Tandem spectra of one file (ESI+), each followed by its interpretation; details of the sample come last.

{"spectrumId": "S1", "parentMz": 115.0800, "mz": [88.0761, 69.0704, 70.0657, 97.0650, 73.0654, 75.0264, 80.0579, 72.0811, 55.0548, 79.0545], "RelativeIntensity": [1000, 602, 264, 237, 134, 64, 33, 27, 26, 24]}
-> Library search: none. No formula scored well. Retention time: 4.0 min.

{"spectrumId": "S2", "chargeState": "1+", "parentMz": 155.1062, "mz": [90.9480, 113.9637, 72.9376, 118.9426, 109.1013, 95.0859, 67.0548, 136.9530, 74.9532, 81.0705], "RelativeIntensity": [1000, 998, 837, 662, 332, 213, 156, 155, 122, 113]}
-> C9H15O2+; most likely C9H14O2 as [M+H]+. No structure assigned. Much of the strong signal is not assigned to this ion. Retention time: 4.0 min.

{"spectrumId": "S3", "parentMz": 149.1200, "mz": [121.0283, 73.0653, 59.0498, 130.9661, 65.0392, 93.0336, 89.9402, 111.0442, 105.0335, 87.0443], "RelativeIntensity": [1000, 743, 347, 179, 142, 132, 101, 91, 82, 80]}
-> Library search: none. No formula scored well. Retention time: 4.0 min.

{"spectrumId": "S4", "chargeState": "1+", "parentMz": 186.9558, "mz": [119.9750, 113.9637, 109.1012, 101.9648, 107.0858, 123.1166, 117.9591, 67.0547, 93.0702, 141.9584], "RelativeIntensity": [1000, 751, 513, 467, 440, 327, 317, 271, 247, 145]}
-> Likely inorganic or metal-containing ion. Confidence 0.80. Retention time: 4.1 min.

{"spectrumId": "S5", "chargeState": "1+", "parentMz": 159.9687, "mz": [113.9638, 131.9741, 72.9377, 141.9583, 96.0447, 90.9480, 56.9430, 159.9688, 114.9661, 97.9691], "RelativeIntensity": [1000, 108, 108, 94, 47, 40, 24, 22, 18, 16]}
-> Likely inorganic or metal-containing ion. Confidence 0.80. Retention time: 4.0 min.

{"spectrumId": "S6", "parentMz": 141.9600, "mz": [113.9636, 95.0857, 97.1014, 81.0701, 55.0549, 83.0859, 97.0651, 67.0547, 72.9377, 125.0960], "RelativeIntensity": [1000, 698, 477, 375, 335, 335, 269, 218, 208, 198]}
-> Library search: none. No formula scored well. Retention time: 3.9 min.

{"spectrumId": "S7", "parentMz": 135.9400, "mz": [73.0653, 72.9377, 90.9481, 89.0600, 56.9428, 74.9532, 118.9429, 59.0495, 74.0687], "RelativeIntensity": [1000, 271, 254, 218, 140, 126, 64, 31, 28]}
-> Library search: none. No formula scored well. Retention time: 4.1 min.

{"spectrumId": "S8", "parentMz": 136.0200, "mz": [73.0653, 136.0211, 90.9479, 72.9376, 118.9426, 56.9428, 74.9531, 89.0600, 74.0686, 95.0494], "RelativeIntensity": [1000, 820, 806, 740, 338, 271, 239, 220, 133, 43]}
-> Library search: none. No formula scored well. Retention time: 4.1 min.

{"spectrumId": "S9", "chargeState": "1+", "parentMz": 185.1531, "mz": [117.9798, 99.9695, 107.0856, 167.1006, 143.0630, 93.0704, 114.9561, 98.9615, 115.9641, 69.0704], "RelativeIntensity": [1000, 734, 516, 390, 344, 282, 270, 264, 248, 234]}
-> C11H21O2+; most likely C11H20O2 as [M+H]+. No structure assigned. Much of the strong signal is not assigned to this ion. Retention time: 4.0 min.

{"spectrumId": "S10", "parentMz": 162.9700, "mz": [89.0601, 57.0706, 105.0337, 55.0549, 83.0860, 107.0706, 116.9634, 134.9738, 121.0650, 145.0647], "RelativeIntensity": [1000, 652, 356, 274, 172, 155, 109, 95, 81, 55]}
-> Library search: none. No formula scored well. Retention time: 4.1 min.

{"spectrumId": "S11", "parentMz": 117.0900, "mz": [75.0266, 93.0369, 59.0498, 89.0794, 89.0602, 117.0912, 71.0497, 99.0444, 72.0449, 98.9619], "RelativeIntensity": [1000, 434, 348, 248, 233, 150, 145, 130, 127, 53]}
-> C6H13O2+; most likely C6H12O2 as [M+H]+. No structure assigned. Much of the strong signal is not assigned to this ion. Retention time: 4.0 min.

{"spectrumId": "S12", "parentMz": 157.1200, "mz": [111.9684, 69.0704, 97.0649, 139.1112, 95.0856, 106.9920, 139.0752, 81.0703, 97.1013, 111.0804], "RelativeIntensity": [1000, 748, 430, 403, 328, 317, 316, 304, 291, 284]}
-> Ion formula C9H17O2+; adduct and structure open. Confidence 0.92. Retention time: 4.0 min.
Fragment ions: 139.1112 = C9H15O+; 111.0804 = C7H11O+; 97.1013 = C7H13+; 97.0649 = C6H9O+; 95.0856 = C7H11+; 81.0703 = C6H9+; 69.0704 = C5H9+

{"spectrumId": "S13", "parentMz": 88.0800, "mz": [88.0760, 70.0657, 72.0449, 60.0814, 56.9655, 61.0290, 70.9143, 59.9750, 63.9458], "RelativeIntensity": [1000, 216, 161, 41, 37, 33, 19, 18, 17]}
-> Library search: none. No formula scored well. Retention time: 3.9 min.

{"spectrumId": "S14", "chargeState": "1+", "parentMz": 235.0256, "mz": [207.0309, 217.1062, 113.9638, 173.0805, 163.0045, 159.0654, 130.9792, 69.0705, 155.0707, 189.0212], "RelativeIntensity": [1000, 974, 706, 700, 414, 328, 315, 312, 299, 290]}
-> Probably not a sample metabolite as such: iron adduct ion, FeC7H15O5+. Confidence 0.90. Retention time: 4.0 min.

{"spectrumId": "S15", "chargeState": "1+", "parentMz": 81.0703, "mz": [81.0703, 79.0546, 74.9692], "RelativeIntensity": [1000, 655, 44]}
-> Ion formula C6H9+; adduct and structure open. A better scan would help confirm this. Retention time: 3.9 min.

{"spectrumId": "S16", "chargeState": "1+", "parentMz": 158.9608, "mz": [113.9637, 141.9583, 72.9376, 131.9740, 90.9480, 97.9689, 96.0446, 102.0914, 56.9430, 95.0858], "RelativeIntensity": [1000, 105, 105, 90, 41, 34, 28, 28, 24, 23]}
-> Likely inorganic or metal-containing ion. Confidence 0.80. Retention time: 4.2 min.

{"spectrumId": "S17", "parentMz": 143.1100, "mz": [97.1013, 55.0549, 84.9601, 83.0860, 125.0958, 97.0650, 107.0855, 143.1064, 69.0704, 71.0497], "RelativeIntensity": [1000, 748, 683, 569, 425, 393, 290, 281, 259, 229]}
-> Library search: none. No formula scored well. Retention time: 3.9 min.

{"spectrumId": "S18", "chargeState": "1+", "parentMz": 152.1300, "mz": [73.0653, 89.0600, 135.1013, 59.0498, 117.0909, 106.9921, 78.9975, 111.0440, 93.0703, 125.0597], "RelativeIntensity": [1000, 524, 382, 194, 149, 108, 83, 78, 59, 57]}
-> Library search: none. No formula scored well. Small ions: 93.0703 C7H9+. Retention time: 4.1 min.

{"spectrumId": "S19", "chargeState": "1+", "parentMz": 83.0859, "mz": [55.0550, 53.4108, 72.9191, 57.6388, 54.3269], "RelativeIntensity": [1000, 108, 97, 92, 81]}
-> C6H11+; most likely C6H12O as [M+H-H2O]+. No structure assigned. A better scan would help confirm this. Confidence 0.84. Retention time: 4.1 min.
Chance of each structure for C6H12O [M+H-H2O]+: 0.19 2-HEXEN-1-OL, CCCC=CCO; 0.06 Cyclohexanol, OC1CCCCC1; 0.05 1-hexen-3-ol, C=CC(O)CCC; 0.70 not listed
Fragment ions: 55.0550 = C4H7+

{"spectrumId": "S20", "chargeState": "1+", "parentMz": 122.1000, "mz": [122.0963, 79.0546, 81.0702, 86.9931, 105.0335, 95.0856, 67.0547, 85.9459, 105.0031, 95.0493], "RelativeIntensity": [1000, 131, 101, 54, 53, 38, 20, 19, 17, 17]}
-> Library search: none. No formula scored well. Retention time: 4.1 min.

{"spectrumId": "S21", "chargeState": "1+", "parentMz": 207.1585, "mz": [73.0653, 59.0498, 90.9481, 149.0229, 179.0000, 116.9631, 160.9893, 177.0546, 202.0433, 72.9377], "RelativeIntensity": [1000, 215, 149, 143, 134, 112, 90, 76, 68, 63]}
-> C10H23O4+; most likely C10H22O4 as [M+H]+. No structure assigned. Likely class: Organooxygen compounds. A better scan would help confirm this. Confidence 0.91. Retention time: 4.0 min.
Chance of each structure for C10H22O4 [M+H]+: 0.38 COCC(C)OCC(C)OCC(C)O; 0.07 2-[2-(2-methoxypropoxy)propoxy]propan-1-ol, COC(C)COC(C)COC(C)CO; 0.03 1-[2-(2-methoxypropoxy)propoxy]propan-2-ol, COC(C)COC(C)COCC(C)O; 0.03 1-[2-(1-methoxypropan-2-yloxy)propoxy]propan-2-ol, COCC(C)OC(C)COCC(C)O; 0.03 1-[1-(2-methoxypropoxy)propan-2-yloxy]propan-2-ol, COC(C)COCC(C)OCC(C)O; 0.46 not listed
Fragment ions: 73.0653 = C4H9O+; 59.0498 = C3H7O+

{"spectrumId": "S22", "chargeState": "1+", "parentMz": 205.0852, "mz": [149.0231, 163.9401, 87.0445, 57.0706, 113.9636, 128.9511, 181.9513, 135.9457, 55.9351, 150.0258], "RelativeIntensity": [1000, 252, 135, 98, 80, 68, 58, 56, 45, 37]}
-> Ion formula C12H13O3+; adduct and structure open. A better scan would help confirm this. Confidence 0.98. Retention time: 4.1 min.
Chance of each structure for C12H14O4 [M+H-H2O]+: 0.38 Monobutyl phthalate, CCCCOC(=O)c1ccccc1C(=O)O; 0.09 Diethyl phthalate, CCOC(=O)c1ccccc1C(=O)OCC; 0.53 not listed
Fragment ions: 149.0231 = C8H5O3+; 87.0445 = C4H7O2+; 57.0706 = C4H9+

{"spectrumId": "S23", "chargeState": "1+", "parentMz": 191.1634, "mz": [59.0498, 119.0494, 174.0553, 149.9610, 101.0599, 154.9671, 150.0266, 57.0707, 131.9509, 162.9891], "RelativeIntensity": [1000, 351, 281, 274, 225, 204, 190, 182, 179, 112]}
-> C10H23O3+; most likely C10H22O3 as [M+H]+. No structure assigned. Much of the strong signal is not assigned to this ion. Retention time: 3.9 min.

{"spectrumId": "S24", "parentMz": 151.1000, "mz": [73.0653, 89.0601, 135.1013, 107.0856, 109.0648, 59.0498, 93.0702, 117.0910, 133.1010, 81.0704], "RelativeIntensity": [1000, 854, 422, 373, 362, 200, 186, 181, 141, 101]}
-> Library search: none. No formula scored well. Small ions: 107.0856 C8H11+, 93.0702 C7H9+, 81.0704 C6H9+. Retention time: 4.1 min.

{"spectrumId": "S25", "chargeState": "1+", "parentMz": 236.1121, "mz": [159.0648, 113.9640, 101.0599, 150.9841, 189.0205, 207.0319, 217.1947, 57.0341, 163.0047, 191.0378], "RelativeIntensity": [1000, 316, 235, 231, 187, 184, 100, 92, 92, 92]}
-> [M+NH4]+ of C9H14O6; best candidate, uncertain: triacetin, CC(=O)OCC(COC(C)=O)OC(C)=O. Confidence 0.56. Retention time: 4.2 min.
Chance of each structure for C9H14O6 [M+NH4]+: 0.56 triacetin, CC(=O)OCC(COC(C)=O)OC(C)=O; 0.08 1,1-diacetyloxypropan-2-yl acetate, CC(=O)OC(C)C(OC(C)=O)OC(C)=O; 0.36 not listed
Fragment ions: 159.0648 = C7H11O4+; 101.0599 = C5H9O2+; 57.0341 = C3H5O+

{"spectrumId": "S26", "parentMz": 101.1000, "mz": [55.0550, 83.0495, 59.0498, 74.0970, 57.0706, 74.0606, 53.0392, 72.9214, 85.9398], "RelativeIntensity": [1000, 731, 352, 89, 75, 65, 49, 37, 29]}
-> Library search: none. No formula scored well. Retention time: 4.1 min.

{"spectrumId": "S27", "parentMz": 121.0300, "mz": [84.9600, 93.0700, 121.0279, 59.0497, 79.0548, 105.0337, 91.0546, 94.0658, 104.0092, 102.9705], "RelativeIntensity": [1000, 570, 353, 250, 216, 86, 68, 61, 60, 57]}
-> Best ion formula, uncertain: C7H5O2+. Much of the strong signal is not assigned to this ion. Retention time: 3.9 min.

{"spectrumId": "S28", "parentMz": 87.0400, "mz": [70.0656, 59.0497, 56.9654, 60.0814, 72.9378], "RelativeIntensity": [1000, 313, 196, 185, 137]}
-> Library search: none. No formula scored well. Retention time: 4.0 min.

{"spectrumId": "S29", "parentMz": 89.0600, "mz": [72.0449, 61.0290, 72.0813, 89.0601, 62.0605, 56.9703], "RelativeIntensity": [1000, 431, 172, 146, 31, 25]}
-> Best ion formula, uncertain: C4H9O2+. A better scan would help confirm this. Much of the strong signal is not assigned to this ion. Retention time: 4.0 min.

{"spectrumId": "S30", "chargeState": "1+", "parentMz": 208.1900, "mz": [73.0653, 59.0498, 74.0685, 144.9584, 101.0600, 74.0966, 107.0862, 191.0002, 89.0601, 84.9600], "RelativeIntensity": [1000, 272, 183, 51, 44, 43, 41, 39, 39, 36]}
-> C10H26NO3+; most likely C10H22O3 as [M+NH4]+. No structure assigned. Confidence 0.89. Retention time: 4.0 min.
Fragment ions: 107.0862 = C8H11+; 101.0600 = C5H9O2+; 73.0653 = C4H9O+; 59.0498 = C3H7O+

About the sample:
The study covers: Bacteria, Fungi
MS platform: Q Exactive Plus
Preparation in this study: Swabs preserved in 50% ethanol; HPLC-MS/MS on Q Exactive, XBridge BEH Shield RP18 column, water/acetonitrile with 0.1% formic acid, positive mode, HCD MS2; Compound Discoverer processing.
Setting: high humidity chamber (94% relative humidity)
Material: building material coupon swab
Project: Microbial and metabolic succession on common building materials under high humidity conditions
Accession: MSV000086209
